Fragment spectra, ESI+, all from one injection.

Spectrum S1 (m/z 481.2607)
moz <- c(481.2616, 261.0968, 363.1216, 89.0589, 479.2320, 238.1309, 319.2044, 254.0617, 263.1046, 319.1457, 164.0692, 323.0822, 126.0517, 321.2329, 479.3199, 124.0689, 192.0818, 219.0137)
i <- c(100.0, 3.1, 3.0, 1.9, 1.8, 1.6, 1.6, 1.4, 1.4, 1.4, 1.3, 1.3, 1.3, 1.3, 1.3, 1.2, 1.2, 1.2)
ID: Tentative composition C20H42NaO11+. This ion alone may not settle the call. RT 0.6 min.

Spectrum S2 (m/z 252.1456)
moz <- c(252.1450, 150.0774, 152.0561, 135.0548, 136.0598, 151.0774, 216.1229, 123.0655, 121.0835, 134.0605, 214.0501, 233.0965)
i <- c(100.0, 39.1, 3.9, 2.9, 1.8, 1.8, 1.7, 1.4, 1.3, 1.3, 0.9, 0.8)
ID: Tentative formulas, best first: C11H18N5O2+ (45% of fragment height). Small ions: 150.0774 C6H8N5+. RT 0.7 min.

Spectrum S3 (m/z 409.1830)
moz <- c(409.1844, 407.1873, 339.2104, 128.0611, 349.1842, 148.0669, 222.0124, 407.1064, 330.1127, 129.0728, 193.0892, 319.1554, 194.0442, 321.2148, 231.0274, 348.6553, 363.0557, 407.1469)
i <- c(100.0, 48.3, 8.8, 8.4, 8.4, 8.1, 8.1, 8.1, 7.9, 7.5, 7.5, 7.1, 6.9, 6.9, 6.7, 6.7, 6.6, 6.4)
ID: Tentative composition C16H34KO9+. This ion alone may not settle the call. RT 0.8 min.

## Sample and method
Organism: Homo sapiens
MS platform: maXis
Study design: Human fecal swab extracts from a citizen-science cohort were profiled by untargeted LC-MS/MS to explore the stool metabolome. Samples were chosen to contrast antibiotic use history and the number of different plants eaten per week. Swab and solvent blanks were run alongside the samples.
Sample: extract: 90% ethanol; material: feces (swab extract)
Title: AMG 500 09202016
Tags: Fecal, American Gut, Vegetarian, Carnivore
